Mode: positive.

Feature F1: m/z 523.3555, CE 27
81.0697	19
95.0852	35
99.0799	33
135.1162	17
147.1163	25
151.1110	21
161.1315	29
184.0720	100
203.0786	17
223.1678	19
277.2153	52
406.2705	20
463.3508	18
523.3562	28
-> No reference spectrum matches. Formula: undetermined. Fragments with one fitting formula: 161.1315 C12H17+, 151.1110 C10H15O+, 147.1163 C11H15+, 135.1162 C10H15+, 99.0799 C6H11O+, 95.0852 C7H11+, 81.0697 C6H9+. Retention 9.5 min.

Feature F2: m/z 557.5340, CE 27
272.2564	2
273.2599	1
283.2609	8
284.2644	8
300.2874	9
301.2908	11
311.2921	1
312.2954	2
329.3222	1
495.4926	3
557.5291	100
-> Ion formula probably C34H70NO4+. The selected precursor is its M+1 isotope peak. Retention 9.5 min.

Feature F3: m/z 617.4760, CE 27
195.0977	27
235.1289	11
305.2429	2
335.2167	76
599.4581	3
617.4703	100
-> C36H66NaO6+; most likely C36H66O6 as [M+Na]+. No structure assigned. Likely class: Fatty Acyls. Estimated probability 0.89. Retention 9.5 min.
Assigned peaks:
195.0977 C9H16NaO3+
235.1289 C12H20NaO3+
335.2167 C18H32NaO4+
617.4703 C36H66NaO6+ precursor

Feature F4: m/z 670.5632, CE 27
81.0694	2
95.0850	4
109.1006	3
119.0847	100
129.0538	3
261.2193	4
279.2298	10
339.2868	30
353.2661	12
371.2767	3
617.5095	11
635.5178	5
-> Ion formula probably C39H76NO7+. The spectrum may be mixed. Retention 9.5 min.
Assigned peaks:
95.0850 C7H11+
119.0847 C9H11+
279.2298 C18H31O2+
339.2868 C21H39O3+
353.2661 C21H37O4+
617.5095 C39H69O5+ (2 H2O + NH3 lost)

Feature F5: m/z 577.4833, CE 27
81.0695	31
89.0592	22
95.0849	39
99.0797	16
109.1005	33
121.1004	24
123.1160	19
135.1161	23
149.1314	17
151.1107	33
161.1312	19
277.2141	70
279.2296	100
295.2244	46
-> Ion formula probably C36H65O5+. Estimated probability 0.88. Retention 9.5 min.
Assigned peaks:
81.0695 C6H9+
95.0849 C7H11+
99.0797 C6H11O+
109.1005 C8H13+
121.1004 C9H13+
123.1160 C9H15+
135.1161 C10H15+
149.1314 C11H17+
151.1107 C10H15O+
161.1312 C12H17+
277.2141 C18H29O2+
279.2296 C18H31O2+
295.2244 C18H31O3+

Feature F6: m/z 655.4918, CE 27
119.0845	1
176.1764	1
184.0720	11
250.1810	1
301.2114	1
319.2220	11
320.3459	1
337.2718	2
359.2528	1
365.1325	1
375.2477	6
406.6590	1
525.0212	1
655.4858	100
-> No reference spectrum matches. Formula candidates: C39H68NaO6+ 0.13. Fragments with one fitting formula: 119.0845 C9H11+. Retention 9.5 min.

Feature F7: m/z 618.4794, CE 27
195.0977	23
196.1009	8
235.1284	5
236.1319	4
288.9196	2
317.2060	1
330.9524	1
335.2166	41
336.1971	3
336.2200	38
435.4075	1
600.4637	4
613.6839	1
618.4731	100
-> C36H66NaO6+; most likely C36H66O6 as [M+Na]+. No structure assigned. Likely class: Fatty Acyls. The selected precursor is its M+1 isotope peak. Estimated probability 0.84. Retention 9.5 min.

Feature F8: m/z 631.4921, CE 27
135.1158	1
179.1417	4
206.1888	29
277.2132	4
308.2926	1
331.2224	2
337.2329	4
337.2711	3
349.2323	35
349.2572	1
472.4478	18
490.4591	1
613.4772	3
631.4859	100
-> Composition C39H67O6+; not identified further. A better scan would help confirm this. Retention 9.5 min.

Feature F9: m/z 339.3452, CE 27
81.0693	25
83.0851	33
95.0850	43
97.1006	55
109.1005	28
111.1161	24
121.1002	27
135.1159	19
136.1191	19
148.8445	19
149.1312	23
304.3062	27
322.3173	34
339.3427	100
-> A weak lead: FA 22:1 amide, C22H43NO, [M+H]+. The selected precursor is its M+1 isotope peak. Estimated probability 0.91. Retention 9.5 min.

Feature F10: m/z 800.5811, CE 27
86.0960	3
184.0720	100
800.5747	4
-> A weak lead: PC 36:3;O, C44H82NO9P, [M+H]+. Estimated probability 0.64. Retention 9.5 min.
Assigned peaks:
184.0720 C5H15NO4P+
800.5747 C44H83NO9P+ precursor

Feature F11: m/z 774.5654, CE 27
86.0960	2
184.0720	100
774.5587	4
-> Likely the lipid PC 34:2;O (C42H80NO9P, [M+H]+). Estimated probability 0.86. Retention 9.5 min.
Assigned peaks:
184.0720 C5H15NO4P+
774.5587 C42H81NO9P+ precursor

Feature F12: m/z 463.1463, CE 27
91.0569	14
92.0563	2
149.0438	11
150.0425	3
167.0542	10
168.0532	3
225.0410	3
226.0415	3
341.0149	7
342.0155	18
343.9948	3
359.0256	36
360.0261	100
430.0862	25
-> Likely siloxane background ion. A better scan would help confirm this. Estimated probability 0.93. Retention 9.6 min.

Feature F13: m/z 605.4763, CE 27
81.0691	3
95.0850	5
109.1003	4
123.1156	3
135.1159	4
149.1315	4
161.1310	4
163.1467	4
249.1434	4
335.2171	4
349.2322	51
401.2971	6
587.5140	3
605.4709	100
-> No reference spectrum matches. Formula: undetermined. Fragments with one fitting formula: 163.1467 C12H19+, 161.1310 C12H17+, 149.1315 C11H17+, 135.1159 C10H15+, 123.1156 C9H15+, 109.1003 C8H13+, 95.0850 C7H11+, 81.0691 C6H9+. Retention 9.6 min.

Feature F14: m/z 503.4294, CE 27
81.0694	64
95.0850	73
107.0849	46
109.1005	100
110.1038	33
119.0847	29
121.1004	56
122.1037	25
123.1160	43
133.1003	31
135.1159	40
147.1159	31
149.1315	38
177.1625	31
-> C32H56NO3+; most likely C32H52O3 as [M+NH4]+. No structure assigned. The selected precursor is its M+1 isotope peak. Estimated probability 0.86. Retention 9.6 min.

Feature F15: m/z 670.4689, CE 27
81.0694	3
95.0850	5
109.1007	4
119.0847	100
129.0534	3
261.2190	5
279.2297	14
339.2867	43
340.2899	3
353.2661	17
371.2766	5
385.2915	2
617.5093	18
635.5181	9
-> Ion formula probably C40H64NO7+. A better scan would help confirm this. Estimated probability 0.75. The spectrum may be mixed. Retention 9.6 min.
Assigned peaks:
95.0850 C7H11+
119.0847 C9H11+
261.2190 C18H29O+
279.2297 C18H31O2+
339.2867 C21H39O3+
353.2661 C21H37O4+
371.2766 C21H39O5+

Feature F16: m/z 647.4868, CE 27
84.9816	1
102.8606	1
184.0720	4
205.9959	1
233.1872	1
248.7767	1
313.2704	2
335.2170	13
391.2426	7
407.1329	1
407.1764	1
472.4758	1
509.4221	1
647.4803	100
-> C37H68NaO7+; most likely C37H68O7 as [M+Na]+. No structure assigned. Likely class: Glycerolipids. A better scan would help confirm this. Estimated probability 0.75. Retention 9.6 min.
Assigned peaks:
184.0720 C9H12O4+•
335.2170 C18H32NaO4+
391.2426 C21H36NaO5+
647.4803 C37H68NaO7+ precursor

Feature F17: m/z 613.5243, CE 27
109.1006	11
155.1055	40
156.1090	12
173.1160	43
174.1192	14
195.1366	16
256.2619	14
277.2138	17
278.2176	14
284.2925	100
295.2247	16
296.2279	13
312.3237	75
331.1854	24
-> Ion formula probably C36H70NO6+. The selected precursor is its M+1 isotope peak. Estimated probability 0.73. The spectrum may be mixed. Retention 9.6 min.

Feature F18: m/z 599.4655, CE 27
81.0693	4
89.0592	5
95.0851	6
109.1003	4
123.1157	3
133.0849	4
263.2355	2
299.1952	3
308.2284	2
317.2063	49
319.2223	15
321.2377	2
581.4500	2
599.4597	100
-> Ion formula probably C36H64NaO5+. Another ion of the same compound would help confirm this. Estimated probability 0.90. Retention 9.6 min.
Assigned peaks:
81.0693 C6H9+
95.0851 C7H11+
109.1003 C8H13+
123.1157 C9H15+
263.2355 C18H31O+
299.1952 C18H28NaO2+
317.2063 C18H30NaO3+
319.2223 C18H32NaO3+
581.4500 C36H62NaO4+ (H2O lost)
599.4597 C36H64NaO5+ precursor

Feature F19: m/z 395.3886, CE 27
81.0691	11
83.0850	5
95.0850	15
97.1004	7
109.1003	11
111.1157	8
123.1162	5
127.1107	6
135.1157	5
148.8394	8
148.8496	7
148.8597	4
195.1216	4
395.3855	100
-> Ion formula probably C26H51O2+. Estimated probability 0.82. Retention 9.6 min.
Assigned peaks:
81.0691 C6H9+
83.0850 C6H11+
95.0850 C7H11+
97.1004 C7H13+
109.1003 C8H13+
111.1157 C8H15+
123.1162 C9H15+
127.1107 C8H15O+
135.1157 C10H15+
395.3855 C26H51O2+ precursor

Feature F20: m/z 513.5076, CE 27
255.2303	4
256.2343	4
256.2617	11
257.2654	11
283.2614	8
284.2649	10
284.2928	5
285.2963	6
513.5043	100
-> Composition C32H66NO3+; not identified further. The selected precursor is its M+1 isotope peak. Retention 9.6 min.

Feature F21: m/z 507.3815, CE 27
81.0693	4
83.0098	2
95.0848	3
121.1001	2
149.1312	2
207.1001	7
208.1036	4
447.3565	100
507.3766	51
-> C32H52NaO3+; most likely C32H52O3 as [M+Na]+. No structure assigned. Likely class: Prenol lipids. Estimated probability 0.81. Retention 9.6 min.
Assigned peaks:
207.1001 C12H15O3+
447.3565 C30H48NaO+ (C2H4O2 lost)
507.3766 C32H52NaO3+ precursor

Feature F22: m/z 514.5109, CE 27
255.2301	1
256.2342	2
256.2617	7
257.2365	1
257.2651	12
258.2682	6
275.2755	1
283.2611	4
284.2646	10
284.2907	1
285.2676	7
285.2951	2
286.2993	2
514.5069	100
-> Ion formula probably C32H66NO3+. The selected precursor is its M+2 isotope peak. Retention 9.6 min.

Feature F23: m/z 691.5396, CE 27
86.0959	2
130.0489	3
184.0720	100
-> Ion formula probably C37H76N2O7P+. Estimated probability 0.79. Retention 9.6 min.
Assigned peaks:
184.0720 C5H15NO4P+

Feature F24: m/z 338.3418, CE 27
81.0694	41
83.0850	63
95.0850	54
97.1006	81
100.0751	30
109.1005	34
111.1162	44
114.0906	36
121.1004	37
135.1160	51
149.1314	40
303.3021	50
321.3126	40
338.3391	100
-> C22H44NO+; most likely C22H43NO as [M+H]+. No structure assigned. Likely class: Fatty Acyls. Estimated probability 0.98. Retention 9.6 min.
Assigned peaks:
81.0694 C6H9+
83.0850 C6H11+
95.0850 C7H11+
97.1006 C7H13+
100.0751 C5H10NO+
109.1005 C8H13+
111.1162 C8H15+
114.0906 C6H12NO+
121.1004 C9H13+
135.1160 C10H15+
149.1314 C11H17+ (C11H27NO lost)
303.3021 C22H39+ (H2O + NH3 lost)
321.3126 C22H41O+ (NH3 lost)
338.3391 C22H44NO+ precursor

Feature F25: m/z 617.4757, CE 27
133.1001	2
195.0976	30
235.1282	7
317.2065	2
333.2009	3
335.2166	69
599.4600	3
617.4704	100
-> C36H66NaO6+; most likely C36H66O6 as [M+Na]+. No structure assigned. Likely class: Fatty Acyls. Estimated probability 0.87. Retention 9.6 min.
Assigned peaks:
195.0976 C9H16NaO3+
235.1282 C12H20NaO3+
333.2009 C18H30NaO4+
335.2166 C18H32NaO4+
599.4600 C36H64NaO5+ (H2O lost)
617.4704 C36H66NaO6+ precursor

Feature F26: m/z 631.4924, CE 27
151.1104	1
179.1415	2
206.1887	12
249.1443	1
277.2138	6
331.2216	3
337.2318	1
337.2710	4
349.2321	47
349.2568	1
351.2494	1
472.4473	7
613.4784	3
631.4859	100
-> Composition C39H67O6+; not identified further. A better scan would help confirm this. Retention 9.6 min.

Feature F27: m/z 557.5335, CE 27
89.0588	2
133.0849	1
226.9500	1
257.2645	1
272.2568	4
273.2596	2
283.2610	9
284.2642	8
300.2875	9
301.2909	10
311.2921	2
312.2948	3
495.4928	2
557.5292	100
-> Ion formula probably C34H70NO4+. The selected precursor is its M+1 isotope peak. Retention 9.6 min.

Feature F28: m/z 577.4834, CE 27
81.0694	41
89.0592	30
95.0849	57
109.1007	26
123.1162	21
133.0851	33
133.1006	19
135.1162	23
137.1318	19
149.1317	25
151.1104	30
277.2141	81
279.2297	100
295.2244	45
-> Ion formula probably C36H65O5+. Estimated probability 0.88. Retention 9.7 min.
Assigned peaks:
81.0694 C6H9+
95.0849 C7H11+
109.1007 C8H13+
123.1162 C9H15+
133.1006 C10H13+
135.1162 C10H15+
137.1318 C10H17+
149.1317 C11H17+
151.1104 C10H15O+
277.2141 C18H29O2+
279.2297 C18H31O2+
295.2244 C18H31O3+

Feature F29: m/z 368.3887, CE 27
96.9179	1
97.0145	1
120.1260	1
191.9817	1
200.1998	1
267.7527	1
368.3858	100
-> Ion formula probably C24H50NO+. Retention 9.7 min.

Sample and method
Source: Helicoverpa armigera
Instrument: Thermo Fusion Tribrid Orbitrap
Treatment: artificial diet (control)
Medium: artificial diet
Material: whole larvae
Method: positive mode
Time: late response (48 h)
Sample: sample source: Late
Project: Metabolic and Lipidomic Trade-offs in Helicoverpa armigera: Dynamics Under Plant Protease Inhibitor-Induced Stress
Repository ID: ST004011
